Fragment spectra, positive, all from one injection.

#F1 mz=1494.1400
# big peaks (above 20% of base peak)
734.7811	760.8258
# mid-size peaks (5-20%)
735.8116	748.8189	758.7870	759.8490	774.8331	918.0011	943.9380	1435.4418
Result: Best ion formula, uncertain: C80H164N2NaO16P2+. Another ion of the same compound would help confirm this. Much of the strong signal is not assigned to this ion. tR 55.8 min.

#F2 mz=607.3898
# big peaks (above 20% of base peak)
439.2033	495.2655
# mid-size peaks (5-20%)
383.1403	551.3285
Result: Ion C38H56O4P+, likely [M+H]+ of C38H55O4P; structure open. (p = 0.88). tR 56.0 min.
Structure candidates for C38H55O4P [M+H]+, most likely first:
- CC(C)(C)c1ccc(OP(=O)(Oc2ccc(C(C)(C)C)cc2C(C)(C)C)Oc2ccc(C(C)(C)C)cc2C(C)(C)C)cc1 (in silico), p=16%
- (2-tert-butylphenyl) bis(2,4-ditert-butylphenyl) phosphate, CC(C)(C)c1ccc(OP(=O)(Oc2ccccc2C(C)(C)C)Oc2ccc(C(C)(C)C)cc2C(C)(C)C)c(C(C)(C)C)c1, p=4%
- other, p=80%
Annotated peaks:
- 383.1403 C22H24O4P+
- 439.2033 C26H32O4P+ loss of C12H24
- 495.2655 C30H40O4P+ loss of C8H16
- 551.3285 C34H48O4P+ loss of C4H8

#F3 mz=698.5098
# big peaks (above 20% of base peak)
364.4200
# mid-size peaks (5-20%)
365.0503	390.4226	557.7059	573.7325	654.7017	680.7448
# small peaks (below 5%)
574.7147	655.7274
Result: Composition C39H73NO7P+; not identified further. This scan alone may not settle the call. Much of the strong signal is not assigned to this ion. tR 55.8 min.

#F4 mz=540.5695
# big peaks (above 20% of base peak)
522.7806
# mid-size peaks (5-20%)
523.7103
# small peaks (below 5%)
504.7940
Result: Composition C35H74NO2+; not identified further. This scan alone may not settle the call. tR 54.6 min.

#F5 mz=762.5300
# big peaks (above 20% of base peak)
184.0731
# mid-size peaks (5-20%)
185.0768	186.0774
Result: Ion C40H77NO10P+, likely [M+H]+ of C40H76NO10P; structure open. Likely class: Glycerophospholipids. (p = 0.97). tR 55.0 min.
Annotated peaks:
- 184.0731 C5H15NO4P+

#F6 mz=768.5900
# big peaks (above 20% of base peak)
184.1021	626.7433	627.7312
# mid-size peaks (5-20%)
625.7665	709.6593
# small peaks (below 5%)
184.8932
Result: Best ion formula, uncertain: C44H83NO7P+. This scan alone may not settle the call. Much of the strong signal is not assigned to this ion. tR 55.4 min.

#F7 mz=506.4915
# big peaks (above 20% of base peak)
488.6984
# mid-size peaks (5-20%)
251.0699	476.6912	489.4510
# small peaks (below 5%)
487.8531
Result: Composition C33H64NO2+; not identified further. This scan alone may not settle the call. Much of the strong signal is not assigned to this ion. tR 55.1 min.

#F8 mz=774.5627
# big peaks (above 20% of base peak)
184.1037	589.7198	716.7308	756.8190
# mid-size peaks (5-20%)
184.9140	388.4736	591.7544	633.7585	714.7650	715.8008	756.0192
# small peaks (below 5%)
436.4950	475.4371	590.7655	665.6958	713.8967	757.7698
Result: Best ion formula, uncertain: C42H81NO9P+. Much of the strong signal is not assigned to this ion. tR 54.7 min.

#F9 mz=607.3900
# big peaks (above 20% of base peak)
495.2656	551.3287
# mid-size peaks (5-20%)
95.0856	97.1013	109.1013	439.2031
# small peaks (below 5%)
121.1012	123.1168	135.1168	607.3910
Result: Ion C38H56O4P+, likely [M+H]+ of C38H55O4P; structure open. (p = 0.81). tR 54.8 min.
Structure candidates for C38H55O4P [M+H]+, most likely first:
- CC(C)(C)c1ccc(OP(=O)(Oc2ccc(C(C)(C)C)cc2C(C)(C)C)Oc2ccc(C(C)(C)C)cc2C(C)(C)C)cc1 (in silico), p=15%
- (2-tert-butylphenyl) bis(2,4-ditert-butylphenyl) phosphate, CC(C)(C)c1ccc(OP(=O)(Oc2ccccc2C(C)(C)C)Oc2ccc(C(C)(C)C)cc2C(C)(C)C)c(C(C)(C)C)c1, p=6%
- other, p=79%
Annotated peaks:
- 95.0856 C7H11+
- 97.1013 C7H13+
- 109.1013 C8H13+
- 439.2031 C26H32O4P+ loss of C12H24
- 495.2656 C30H40O4P+ loss of C8H16
- 551.3287 C34H48O4P+ loss of C4H8
- 607.3910 C38H56O4P+ (precursor)

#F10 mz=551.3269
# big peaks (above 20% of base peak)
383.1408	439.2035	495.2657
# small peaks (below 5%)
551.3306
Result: Tentatively bis(2,4-ditert-butylphenyl) phenyl phosphate, CC(C)(C)c1ccc(OP(=O)(Oc2ccccc2)Oc2ccc(C(C)(C)C)cc2C(C)(C)C)c(C(C)(C)C)c1 or a related isomer (C34H47O4P, [M+H]+). Likely class: Organic phosphoric acids and derivatives. (p = 0.52). tR 55.1 min.
Structure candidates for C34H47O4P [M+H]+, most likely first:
- bis(2,4-ditert-butylphenyl) phenyl phosphate, CC(C)(C)c1ccc(OP(=O)(Oc2ccccc2)Oc2ccc(C(C)(C)C)cc2C(C)(C)C)c(C(C)(C)C)c1, p=34%
- other, p=66%
Annotated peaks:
- 383.1408 C22H24O4P+ loss of C12H24
- 439.2035 C26H32O4P+ loss of C8H16
- 495.2657 C30H40O4P+ loss of C4H8
- 551.3306 C34H48O4P+ (precursor)

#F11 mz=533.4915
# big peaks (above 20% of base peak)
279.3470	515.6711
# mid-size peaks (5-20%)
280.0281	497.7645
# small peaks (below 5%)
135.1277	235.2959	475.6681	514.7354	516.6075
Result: Composition C35H65O3+; not identified further. This scan alone may not settle the call. Much of the strong signal is not assigned to this ion. tR 55.7 min.

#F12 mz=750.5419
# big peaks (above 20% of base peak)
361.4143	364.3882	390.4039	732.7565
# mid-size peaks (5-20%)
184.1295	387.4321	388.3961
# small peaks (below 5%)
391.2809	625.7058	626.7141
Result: Composition C43H77NO7P+; not identified further. This scan alone may not settle the call. Much of the strong signal is not assigned to this ion. tR 56.4 min.

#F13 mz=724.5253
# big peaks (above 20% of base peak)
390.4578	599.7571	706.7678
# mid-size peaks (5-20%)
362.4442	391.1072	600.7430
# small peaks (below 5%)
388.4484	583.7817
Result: Composition C41H75NO7P+; not identified further. This scan alone may not settle the call. Much of the strong signal is not assigned to this ion. tR 56.0 min.

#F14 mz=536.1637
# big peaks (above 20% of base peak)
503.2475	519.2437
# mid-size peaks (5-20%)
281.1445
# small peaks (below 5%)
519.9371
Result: Reads as siloxane background ion. This scan alone may not settle the call. (p = 0.93). tR 56.1 min.

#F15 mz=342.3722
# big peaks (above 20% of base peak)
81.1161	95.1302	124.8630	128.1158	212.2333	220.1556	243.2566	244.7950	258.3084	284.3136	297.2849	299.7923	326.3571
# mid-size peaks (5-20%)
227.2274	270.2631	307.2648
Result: Best ion formula, uncertain: C22H48NO+. Much of the strong signal is not assigned to this ion. tR 55.1 min.

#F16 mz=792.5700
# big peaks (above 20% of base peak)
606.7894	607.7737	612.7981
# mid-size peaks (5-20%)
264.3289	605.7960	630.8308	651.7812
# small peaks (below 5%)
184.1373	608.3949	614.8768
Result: Best ion formula, uncertain: C42H83NO10P+. This scan alone may not settle the call. Much of the strong signal is not assigned to this ion. tR 55.6 min.

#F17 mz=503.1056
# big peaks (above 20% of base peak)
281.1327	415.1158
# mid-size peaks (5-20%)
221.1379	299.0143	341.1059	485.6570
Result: Reads as siloxane background ion. This scan alone may not settle the call. (p = 0.93). tR 56.3 min.

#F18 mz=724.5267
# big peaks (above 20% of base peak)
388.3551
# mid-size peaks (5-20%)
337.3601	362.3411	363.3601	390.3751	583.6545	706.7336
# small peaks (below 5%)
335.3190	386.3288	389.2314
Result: A weak lead: PE O-36:5, C41H74NO7P, [M+H]+. This scan alone may not settle the call. (p = 0.51). tR 55.0 min.
Annotated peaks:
- 362.3411 C24H44NO+
- 363.3601 C25H47O+
- 390.3751 C26H48NO+

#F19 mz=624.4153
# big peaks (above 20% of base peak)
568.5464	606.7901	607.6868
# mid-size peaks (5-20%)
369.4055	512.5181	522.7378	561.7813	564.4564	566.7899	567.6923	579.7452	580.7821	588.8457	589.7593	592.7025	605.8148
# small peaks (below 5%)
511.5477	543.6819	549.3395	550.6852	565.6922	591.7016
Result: Best ion formula, uncertain: C38H59NO4P+. Another ion of the same compound would help confirm this. tR 55.0 min.

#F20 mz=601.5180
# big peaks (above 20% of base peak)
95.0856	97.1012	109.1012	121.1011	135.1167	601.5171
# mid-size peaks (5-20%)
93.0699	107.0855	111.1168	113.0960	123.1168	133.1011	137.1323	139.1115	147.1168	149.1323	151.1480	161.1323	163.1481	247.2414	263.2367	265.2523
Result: Ion C39H69O4+, likely [M+H-H2O]+ of C39H70O5; structure open. (p = 0.83). tR 55.1 min.
Annotated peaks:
- 93.0699 C7H9+
- 95.0856 C7H11+
- 97.1012 C7H13+
- 107.0855 C8H11+
- 109.1012 C8H13+
- 111.1168 C8H15+
- 113.0960 C7H13O+
- 121.1011 C9H13+
- 123.1168 C9H15+
- 133.1011 C10H13+
- 135.1167 C10H15+
- 137.1323 C10H17+
- 139.1115 C9H15O+
- 147.1168 C11H15+
- 149.1323 C11H17+
- 151.1480 C11H19+
- 161.1323 C12H17+
- 163.1481 C12H19+
- 247.2414 C18H31+
- 263.2367 C18H31O+
- 265.2523 C18H33O+
- 601.5171 C39H69O4+ (precursor)

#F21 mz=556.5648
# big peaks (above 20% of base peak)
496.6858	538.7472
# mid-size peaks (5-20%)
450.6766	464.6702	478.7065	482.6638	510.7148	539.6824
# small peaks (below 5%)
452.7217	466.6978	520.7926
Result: Best ion formula, uncertain: C35H74NO3+. This scan alone may not settle the call. Much of the strong signal is not assigned to this ion. tR 54.7 min.

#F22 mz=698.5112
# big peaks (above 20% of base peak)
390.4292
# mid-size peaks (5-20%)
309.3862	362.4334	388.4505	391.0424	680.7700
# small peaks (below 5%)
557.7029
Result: Best ion formula, uncertain: C39H73NO7P+. tR 54.8 min.

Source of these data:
Organism: Homo sapiens
Acquired on: LTQ Orbitrap Velos
Method: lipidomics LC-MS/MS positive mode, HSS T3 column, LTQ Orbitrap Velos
Material: primary human airway epithelial cells
Time: 24 h
Treatment: mock infection
Data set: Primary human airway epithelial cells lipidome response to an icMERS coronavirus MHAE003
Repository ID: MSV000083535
